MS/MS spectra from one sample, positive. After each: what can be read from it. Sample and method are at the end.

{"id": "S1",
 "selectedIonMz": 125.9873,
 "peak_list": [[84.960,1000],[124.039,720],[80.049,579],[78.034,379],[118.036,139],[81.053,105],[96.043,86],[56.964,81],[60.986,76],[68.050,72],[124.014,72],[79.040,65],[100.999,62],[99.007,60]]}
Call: Unknown. Retention time: 10.9 min.

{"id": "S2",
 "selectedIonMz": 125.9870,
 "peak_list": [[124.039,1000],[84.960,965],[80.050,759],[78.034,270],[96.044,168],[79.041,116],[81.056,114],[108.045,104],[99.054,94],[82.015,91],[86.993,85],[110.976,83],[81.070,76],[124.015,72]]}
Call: Unknown. Retention time: 22.4 min.

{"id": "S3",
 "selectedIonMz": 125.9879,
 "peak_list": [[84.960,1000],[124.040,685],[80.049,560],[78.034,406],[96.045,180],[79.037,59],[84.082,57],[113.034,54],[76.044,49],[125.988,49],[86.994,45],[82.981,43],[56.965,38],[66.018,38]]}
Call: No annotation. Retention time: 30.0 min.

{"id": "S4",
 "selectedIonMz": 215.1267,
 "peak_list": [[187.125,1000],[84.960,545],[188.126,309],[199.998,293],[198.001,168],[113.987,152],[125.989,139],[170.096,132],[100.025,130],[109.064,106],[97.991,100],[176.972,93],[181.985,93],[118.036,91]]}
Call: No annotation. Retention time: 13.0 min.

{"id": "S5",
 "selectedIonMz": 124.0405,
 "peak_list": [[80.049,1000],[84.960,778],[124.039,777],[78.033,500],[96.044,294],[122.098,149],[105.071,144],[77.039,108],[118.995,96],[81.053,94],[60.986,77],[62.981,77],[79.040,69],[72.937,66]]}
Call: Ion C6H6NO2+, likely [M+H]+ of C6H5NO2; structure open. Retention time: 19.7 min.

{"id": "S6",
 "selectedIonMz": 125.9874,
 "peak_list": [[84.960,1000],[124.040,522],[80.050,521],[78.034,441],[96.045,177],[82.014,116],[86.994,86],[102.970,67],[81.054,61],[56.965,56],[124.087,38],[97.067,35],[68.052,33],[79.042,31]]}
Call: Not annotated. Retention time: 31.2 min.

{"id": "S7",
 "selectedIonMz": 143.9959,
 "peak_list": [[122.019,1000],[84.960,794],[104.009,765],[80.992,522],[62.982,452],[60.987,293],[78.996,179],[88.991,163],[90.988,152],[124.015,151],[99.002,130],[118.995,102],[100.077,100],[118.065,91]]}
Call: No confident match or formula. Retention time: 14.2 min.

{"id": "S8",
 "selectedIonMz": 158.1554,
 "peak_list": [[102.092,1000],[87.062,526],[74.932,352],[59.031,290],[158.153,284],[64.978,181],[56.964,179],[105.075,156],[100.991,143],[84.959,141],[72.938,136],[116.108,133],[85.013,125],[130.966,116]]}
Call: Precursor loses C4H8 to 102.092. Fragments with one fitting formula: 116.108 C6H14NO+, 102.092 C5H12NO+. Retention time: 30.4 min.

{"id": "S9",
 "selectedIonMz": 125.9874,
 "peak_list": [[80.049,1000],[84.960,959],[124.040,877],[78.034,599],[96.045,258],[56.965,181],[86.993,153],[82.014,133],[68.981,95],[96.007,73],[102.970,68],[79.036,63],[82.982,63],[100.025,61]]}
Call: No confident match or formula. Retention time: 26.9 min.

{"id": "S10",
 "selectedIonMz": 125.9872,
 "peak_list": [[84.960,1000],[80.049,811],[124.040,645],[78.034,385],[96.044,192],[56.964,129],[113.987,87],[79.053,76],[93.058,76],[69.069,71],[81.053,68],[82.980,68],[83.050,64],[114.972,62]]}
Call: Unassigned. Retention time: 28.4 min.

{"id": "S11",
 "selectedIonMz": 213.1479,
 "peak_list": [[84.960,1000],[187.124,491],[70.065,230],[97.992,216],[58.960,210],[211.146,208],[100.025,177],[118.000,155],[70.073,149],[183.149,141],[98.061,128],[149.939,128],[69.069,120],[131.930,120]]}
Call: Fragments with one fitting formula: 69.069 C5H9+. Retention time: 26.0 min.

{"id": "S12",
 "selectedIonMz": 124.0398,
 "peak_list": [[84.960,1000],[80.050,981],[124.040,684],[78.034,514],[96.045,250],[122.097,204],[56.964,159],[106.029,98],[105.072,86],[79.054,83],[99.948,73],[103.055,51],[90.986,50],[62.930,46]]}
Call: Fragment formulas: 106.029 C6H4NO+, 96.045 C5H6NO+, 80.050 C5H6N+, 78.034 C5H4N+. Ion C6H6NO2+, likely [M+H]+ of C6H5NO2; structure open. Retention time: 26.2 min.

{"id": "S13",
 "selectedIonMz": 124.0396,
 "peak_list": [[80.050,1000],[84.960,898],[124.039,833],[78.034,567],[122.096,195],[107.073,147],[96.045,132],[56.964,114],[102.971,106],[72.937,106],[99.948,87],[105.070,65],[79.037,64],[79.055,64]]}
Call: Ion C6H6NO2+, likely [M+H]+ of C6H5NO2; structure open. Retention time: 29.2 min.

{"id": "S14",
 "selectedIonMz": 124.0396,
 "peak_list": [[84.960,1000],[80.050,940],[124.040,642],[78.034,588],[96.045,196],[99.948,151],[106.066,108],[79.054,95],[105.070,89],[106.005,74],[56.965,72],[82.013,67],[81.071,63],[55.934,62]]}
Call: Ion C6H6NO2+, likely [M+H]+ of C6H5NO2; structure open. Retention time: 25.4 min.

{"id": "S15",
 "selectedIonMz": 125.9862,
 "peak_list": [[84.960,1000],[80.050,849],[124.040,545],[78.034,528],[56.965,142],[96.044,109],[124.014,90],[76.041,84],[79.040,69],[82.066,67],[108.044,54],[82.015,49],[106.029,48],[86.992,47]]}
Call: Unknown. Retention time: 26.6 min.

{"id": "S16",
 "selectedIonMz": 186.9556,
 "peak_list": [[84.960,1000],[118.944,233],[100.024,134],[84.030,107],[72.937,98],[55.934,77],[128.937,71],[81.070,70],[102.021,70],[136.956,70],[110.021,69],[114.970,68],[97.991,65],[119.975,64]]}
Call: Best ion formula, uncertain: C4H5Cl2O4+. Retention time: 9.9 min.

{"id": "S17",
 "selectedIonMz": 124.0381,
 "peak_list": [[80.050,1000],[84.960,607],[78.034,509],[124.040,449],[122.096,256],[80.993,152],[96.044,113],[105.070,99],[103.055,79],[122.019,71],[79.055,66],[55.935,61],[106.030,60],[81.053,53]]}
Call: Ion C6H6NO2+, likely [M+H]+ of C6H5NO2; structure open. Retention time: 23.0 min.
Candidates for C6H5NO2 [M+H]+, with the chance of each: nicotinic acid, O=C(O)c1cccnc1, p=0.18; not listed, p=0.82

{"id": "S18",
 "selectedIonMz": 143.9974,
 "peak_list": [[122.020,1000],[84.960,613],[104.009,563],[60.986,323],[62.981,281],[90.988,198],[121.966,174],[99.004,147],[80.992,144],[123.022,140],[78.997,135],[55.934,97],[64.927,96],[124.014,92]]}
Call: Unassigned. Retention time: 23.1 min.

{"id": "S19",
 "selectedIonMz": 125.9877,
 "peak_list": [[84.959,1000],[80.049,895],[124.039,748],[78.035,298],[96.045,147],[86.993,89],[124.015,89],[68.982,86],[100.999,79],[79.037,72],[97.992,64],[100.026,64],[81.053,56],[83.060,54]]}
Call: No confident match or formula. Retention time: 12.4 min.

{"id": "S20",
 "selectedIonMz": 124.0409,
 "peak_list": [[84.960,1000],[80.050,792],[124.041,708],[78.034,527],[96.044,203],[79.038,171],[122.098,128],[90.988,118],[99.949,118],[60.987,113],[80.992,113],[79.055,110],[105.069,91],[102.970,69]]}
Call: Ion C6H6NO2+, likely [M+H]+ of C6H5NO2; structure open. Retention time: 18.5 min.

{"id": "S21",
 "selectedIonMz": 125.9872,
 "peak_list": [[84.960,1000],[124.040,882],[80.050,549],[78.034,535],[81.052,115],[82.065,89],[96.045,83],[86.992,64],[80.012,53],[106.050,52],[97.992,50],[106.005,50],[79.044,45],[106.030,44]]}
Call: No confident match or formula. Retention time: 17.1 min.

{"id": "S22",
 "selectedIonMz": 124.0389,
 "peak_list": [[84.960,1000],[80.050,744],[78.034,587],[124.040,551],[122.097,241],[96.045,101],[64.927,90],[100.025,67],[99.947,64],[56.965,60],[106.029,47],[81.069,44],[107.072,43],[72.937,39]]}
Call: Precursor loses CO to 96.045, CO2 to 80.050, CH2O2 to 78.034. Fragments with one fitting formula: 80.050 C5H6N+, 78.034 C5H4N+. Retention time: 30.5 min.

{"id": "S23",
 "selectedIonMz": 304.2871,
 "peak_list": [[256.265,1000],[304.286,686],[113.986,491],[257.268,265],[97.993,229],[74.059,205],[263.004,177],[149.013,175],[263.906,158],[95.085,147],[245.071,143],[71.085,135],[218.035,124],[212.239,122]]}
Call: Fragments with one fitting formula: 95.085 C7H11+, 74.059 C3H8NO+, 71.085 C5H11+. Retention time: 28.2 min.

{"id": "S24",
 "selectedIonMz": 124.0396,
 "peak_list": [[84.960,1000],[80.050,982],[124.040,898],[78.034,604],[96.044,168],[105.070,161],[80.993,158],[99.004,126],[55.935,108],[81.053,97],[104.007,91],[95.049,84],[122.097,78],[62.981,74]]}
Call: Peaks explained: 80.050 C5H6N+, 78.034 C5H4N+. Ion C6H6NO2+, likely [M+H]+ of C6H5NO2; structure open. Retention time: 13.5 min.

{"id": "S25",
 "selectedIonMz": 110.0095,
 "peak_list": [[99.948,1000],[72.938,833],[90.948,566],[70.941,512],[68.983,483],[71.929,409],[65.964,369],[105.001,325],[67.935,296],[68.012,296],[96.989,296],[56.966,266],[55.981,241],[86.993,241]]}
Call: No confident match or formula. Retention time: 27.0 min.

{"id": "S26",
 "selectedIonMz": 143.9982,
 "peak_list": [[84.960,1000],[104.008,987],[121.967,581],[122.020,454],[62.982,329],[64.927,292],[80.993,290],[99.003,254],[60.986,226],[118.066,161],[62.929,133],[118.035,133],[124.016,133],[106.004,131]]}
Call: Not annotated. Retention time: 25.9 min.

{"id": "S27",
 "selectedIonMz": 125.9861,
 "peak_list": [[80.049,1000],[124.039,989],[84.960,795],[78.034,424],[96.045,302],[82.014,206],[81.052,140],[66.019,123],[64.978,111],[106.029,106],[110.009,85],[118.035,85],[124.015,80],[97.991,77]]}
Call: Not annotated. Retention time: 12.4 min.

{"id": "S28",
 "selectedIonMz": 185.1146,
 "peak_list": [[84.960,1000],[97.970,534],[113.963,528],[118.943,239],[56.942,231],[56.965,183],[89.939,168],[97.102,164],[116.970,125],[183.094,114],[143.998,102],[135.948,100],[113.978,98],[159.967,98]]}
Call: Unassigned. Retention time: 18.9 min.

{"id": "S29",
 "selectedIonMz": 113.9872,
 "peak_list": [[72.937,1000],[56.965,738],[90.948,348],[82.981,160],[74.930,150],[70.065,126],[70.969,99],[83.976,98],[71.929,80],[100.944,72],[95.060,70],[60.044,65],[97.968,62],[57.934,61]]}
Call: Reads as inorganic or metal-containing ion. Retention time: 29.1 min.

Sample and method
Acquired on: maXis
Run type: blank
Dataset: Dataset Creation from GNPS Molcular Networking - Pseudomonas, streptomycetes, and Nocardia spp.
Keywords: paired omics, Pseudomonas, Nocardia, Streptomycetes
